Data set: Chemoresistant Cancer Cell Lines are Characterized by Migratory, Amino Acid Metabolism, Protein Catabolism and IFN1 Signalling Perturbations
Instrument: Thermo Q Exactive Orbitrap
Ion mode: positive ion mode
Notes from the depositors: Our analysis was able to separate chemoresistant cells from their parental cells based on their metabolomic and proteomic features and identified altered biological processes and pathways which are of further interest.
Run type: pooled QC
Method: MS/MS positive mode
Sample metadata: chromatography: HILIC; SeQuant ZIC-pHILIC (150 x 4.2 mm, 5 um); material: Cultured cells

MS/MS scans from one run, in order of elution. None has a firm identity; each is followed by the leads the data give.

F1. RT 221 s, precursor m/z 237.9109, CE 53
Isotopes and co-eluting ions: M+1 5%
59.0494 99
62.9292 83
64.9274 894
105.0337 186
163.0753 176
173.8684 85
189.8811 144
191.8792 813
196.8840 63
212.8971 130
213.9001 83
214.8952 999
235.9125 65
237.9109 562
Likely inorganic or metal-containing ion.

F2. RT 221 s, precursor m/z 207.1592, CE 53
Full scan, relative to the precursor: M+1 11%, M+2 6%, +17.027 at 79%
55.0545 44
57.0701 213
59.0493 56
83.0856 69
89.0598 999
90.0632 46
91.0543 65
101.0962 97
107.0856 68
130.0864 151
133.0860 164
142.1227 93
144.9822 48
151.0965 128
Tentatively Triethylene glycol monobutyl ether, CCCCOCCOCCOCCO (C10H22O4, [M+H]+). Class: Organooxygen compounds.
Chance of each structure for C10H22O4 [M+H]+: Triethylene glycol monobutyl ether, CCCCOCCOCCOCCO, p=0.68 | other, p=0.32
Peak assignments: 55.0545 C4H7+ | 57.0701 C4H9+ | 59.0493 C3H7O+ | 83.0856 C6H11+ | 89.0598 C4H9O2+ | 91.0543 C7H7+ | 101.0962 C6H13O+ | 107.0856 C8H11+ | 133.0860 C6H13O3+ loss of C4H10O | 151.0965 C6H15O4+ loss of C4H8

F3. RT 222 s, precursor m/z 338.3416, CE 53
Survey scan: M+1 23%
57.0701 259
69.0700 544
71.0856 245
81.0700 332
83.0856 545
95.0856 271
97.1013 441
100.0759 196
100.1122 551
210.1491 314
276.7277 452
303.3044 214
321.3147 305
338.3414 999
Likely the lipid FA 22:1 amide (C22H43NO, [M+H]+).
Peak assignments: 57.0701 C4H9+ | 69.0700 C5H9+ | 71.0856 C5H11+ | 81.0700 C6H9+ | 83.0856 C6H11+ | 95.0856 C7H11+ | 97.1013 C7H13+ | 100.0759 C5H10NO+ | 100.1122 C6H14N+ | 303.3044 C22H39+ loss of H2O + NH3 | 321.3147 C22H41O+ loss of NH3 | 338.3414 C22H44NO+ precursor

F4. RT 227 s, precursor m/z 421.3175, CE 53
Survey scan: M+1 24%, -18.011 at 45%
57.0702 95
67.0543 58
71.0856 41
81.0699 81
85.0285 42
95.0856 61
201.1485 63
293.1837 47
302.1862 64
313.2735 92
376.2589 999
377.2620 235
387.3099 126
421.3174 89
Losses from the precursor: C2H7N to 376.2589. Ranked ion formulas (unconfirmed): C23H41N4O3+ 0.57. The first would be C23H40N4O3 as [M+H]+. Assuming C23H41N4O3+: assigned ions: 376.2589 C21H34N3O3+, 313.2735 C19H37O3+, 201.1485 C11H21O3+, 95.0856 C7H11+, 85.0285 C4H5O2+, 81.0699 C6H9+, 71.0856 C5H11+, 67.0543 C5H7+, 57.0702 C4H9+.

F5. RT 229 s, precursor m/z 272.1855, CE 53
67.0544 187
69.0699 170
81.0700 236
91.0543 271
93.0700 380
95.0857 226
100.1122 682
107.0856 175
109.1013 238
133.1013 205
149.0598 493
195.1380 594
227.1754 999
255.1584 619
Best ion formula, uncertain: C14H26NO4+. The spectrum may be mixed.
Peak assignments: 67.0544 C5H7+ | 69.0699 C5H9+ | 81.0700 C6H9+ | 91.0543 C7H7+ | 93.0700 C7H9+ | 95.0857 C7H11+ | 100.1122 C6H14N+ | 107.0856 C8H11+ | 109.1013 C8H13+ | 133.1013 C10H13+ | 149.0598 C9H9O2+ | 195.1380 C12H19O2+ loss of C2H7NO2 | 255.1584 C14H23O4+ loss of NH3

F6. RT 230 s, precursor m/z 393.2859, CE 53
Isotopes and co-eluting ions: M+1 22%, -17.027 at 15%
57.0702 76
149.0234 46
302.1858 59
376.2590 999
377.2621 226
Tentatively CC(C)(C)C(=O)Nc1cc(NC(=O)C(C)(C)C)cc(NC(=O)C(C)(C)C)c1 (C21H33N3O3, [M+NH4]+). Class: Benzene and substituted derivatives.
Chance of each structure for C21H33N3O3 [M+NH4]+: CC(C)(C)C(=O)Nc1cc(NC(=O)C(C)(C)C)cc(NC(=O)C(C)(C)C)c1, p=0.65 | N-[3,5-bis(2-methylbutanoylamino)phenyl]-2-methylbutanamide, CCC(C)C(=O)Nc1cc(NC(=O)C(C)CC)cc(NC(=O)C(C)CC)c1, p=0.05 | other, p=0.30
Peak assignments: 57.0702 C4H9+ | 149.0234 C8H5O3+ | 376.2590 C21H34N3O3+ loss of NH3

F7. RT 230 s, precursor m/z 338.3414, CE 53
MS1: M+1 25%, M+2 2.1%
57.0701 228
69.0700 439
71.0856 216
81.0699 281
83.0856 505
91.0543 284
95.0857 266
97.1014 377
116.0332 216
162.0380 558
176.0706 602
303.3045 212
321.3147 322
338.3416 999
Ion formula C22H44NO+; adduct and structure open.
Peak assignments: 57.0701 C4H9+ | 69.0700 C5H9+ | 71.0856 C5H11+ | 81.0699 C6H9+ | 83.0856 C6H11+ | 91.0543 C7H7+ | 95.0857 C7H11+ | 97.1014 C7H13+ | 303.3045 C22H39+ loss of H2O + NH3 | 321.3147 C22H41O+ loss of NH3 | 338.3416 C22H44NO+ precursor

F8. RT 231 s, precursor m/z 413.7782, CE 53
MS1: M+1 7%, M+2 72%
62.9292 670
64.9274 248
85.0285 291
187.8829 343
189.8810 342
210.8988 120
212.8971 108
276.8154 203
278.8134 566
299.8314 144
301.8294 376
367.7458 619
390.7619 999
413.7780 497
Likely inorganic or metal-containing ion.
